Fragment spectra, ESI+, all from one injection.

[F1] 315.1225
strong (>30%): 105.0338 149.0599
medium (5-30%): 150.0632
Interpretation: [M+H]+ of C18H18O5; best candidate, uncertain: Diethylene glycol dibenzoate, O=C(OCCOCCOC(=O)c1ccccc1)c1ccccc1. Estimated probability 0.56. Retention time: 66 s.
Assigned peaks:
  105.0338 = C7H5O+
  149.0599 = C9H9O2+
Ranked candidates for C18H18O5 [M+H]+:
  56% Diethylene glycol dibenzoate, O=C(OCCOCCOC(=O)c1ccccc1)c1ccccc1
  44% other

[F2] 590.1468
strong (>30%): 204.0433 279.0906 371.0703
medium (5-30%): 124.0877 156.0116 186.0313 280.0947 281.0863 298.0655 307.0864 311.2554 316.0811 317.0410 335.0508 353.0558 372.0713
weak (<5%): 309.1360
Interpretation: Tentative formulas, best first: C34H24NO9+ (score 0.23, explains 92%); C22H28N3O16+ (score 0.22, explains 92%). Retention time: 161 s.

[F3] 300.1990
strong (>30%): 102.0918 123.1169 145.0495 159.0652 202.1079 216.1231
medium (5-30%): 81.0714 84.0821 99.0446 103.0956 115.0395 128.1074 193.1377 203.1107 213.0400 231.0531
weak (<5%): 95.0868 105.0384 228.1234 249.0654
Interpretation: Probably not a sample metabolite as such: magnesium adduct ion, MgC12H31NO4Na+. Estimated probability 0.56. Retention time: 180 s.

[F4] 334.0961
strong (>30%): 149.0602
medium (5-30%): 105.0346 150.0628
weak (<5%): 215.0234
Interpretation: Unassigned. Retention time: 174 s.

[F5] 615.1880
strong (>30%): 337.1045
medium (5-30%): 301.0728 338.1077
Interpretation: Tentative formulas, best first: C34H31O11+ (score 0.14, explains 100%); C27H35O16+ (score 0.09, explains 100%). Retention time: 160 s.

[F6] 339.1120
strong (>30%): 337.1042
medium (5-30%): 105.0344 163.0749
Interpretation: Likely Diethylene glycol dibenzoate, O=C(OCCOCCOC(=O)c1ccccc1)c1ccccc1 (C18H18O5, [M+Na]+). The selected precursor is its M+2 isotope peak. Estimated probability 0.70. Retention time: 74 s.

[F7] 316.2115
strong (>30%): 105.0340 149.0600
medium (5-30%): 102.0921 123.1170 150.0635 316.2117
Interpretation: C16H30NO5+; most likely C16H29NO5 as [M+H]+. No structure assigned. This scan alone may not settle the call. Estimated probability 0.82. Retention time: 144 s.
Assigned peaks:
  102.0921 = C5H12NO+
  105.0340 = C7H5O+
  123.1170 = C9H15+
  149.0600 = C9H9O2+
  316.2117 = C16H30NO5+ precursor
Ranked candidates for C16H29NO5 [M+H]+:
  9% COC(=O)CCC(=O)OCCN1C(C)(C)CC(O)CC1(C)C
  3% CC1(C)CC(OC(=O)CCCC(=O)O)CC(C)(C)N1CCO (in silico)
  88% other

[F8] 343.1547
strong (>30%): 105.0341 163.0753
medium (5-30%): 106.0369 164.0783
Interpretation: [M+H]+ of C20H22O5; best candidate, uncertain: Di(propylene glycol) dibenzoate, CC(COCC(C)OC(=O)c1ccccc1)OC(=O)c1ccccc1. Likely class: Benzene and substituted derivatives. Estimated probability 0.61. Retention time: 89 s.
Assigned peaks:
  105.0341 = C7H5O+
  163.0753 = C10H11O2+
Ranked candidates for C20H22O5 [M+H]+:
  61% Di(propylene glycol) dibenzoate, CC(COCC(C)OC(=O)c1ccccc1)OC(=O)c1ccccc1
  11% 2-(2-benzoyloxypropoxy)propyl benzoate, CC(COC(=O)c1ccccc1)OCC(C)OC(=O)c1ccccc1
  10% 3-(3-benzoyloxypropoxy)propyl benzoate, O=C(OCCCOCCCOC(=O)c1ccccc1)c1ccccc1
  9% 2-(1-benzoyloxypropan-2-yloxy)propyl benzoate, CC(COC(=O)c1ccccc1)OC(C)COC(=O)c1ccccc1
  9% other

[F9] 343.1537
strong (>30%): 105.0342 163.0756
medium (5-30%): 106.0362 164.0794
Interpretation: [M+H]+ of C20H22O5; best candidate, uncertain: Di(propylene glycol) dibenzoate, CC(COCC(C)OC(=O)c1ccccc1)OC(=O)c1ccccc1. Estimated probability 0.61. Retention time: 172 s.
Assigned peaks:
  105.0342 = C7H5O+
  163.0756 = C10H11O2+
Ranked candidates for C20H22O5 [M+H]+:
  61% Di(propylene glycol) dibenzoate, CC(COCC(C)OC(=O)c1ccccc1)OC(=O)c1ccccc1
  11% 2-(2-benzoyloxypropoxy)propyl benzoate, CC(COC(=O)c1ccccc1)OCC(C)OC(=O)c1ccccc1
  10% 3-(3-benzoyloxypropoxy)propyl benzoate, O=C(OCCCOCCCOC(=O)c1ccccc1)c1ccccc1
  9% 2-(1-benzoyloxypropan-2-yloxy)propyl benzoate, CC(COC(=O)c1ccccc1)OC(C)COC(=O)c1ccccc1
  9% other

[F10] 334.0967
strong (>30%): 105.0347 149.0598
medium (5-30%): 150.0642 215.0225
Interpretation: Unknown. Retention time: 139 s.

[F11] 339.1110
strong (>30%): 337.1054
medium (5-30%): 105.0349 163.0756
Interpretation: Likely Diethylene glycol dibenzoate, O=C(OCCOCCOC(=O)c1ccccc1)c1ccccc1 (C18H18O5, [M+Na]+). The selected precursor is its M+2 isotope peak. Estimated probability 0.71. Retention time: 106 s.

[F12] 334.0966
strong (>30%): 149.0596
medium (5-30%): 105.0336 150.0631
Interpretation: No annotation. Retention time: 102 s.

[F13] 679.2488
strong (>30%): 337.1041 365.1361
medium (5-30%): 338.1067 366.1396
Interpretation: Tentative formulas, best first: C29H43O18+ (score 0.17, explains 93%). Retention time: 169 s.

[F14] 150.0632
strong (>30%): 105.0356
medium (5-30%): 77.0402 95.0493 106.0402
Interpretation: Composition C9H9O2+; not identified further. The selected precursor is its M+1 isotope peak. Estimated probability 0.97. Retention time: 65 s.

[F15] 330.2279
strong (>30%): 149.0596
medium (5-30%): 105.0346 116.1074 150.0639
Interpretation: Best ion formula, uncertain: C17H32NO5+. This spectrum alone may not be enough to confirm it. Estimated probability 0.68. Retention time: 176 s.
Assigned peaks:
  105.0346 = C7H5O+
  149.0596 = C9H9O2+

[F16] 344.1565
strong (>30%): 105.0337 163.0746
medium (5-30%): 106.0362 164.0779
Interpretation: [M+H]+ of C20H22O5; best candidate, uncertain: Di(propylene glycol) dibenzoate, CC(COCC(C)OC(=O)c1ccccc1)OC(=O)c1ccccc1. Likely class: Benzene and substituted derivatives. The selected precursor is its M+1 isotope peak. Estimated probability 0.56. Retention time: 91 s.

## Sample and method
Instrument: maXis
Sample metadata: method: C18 RP-UPLC maXis Impact positive mode; run type: blank
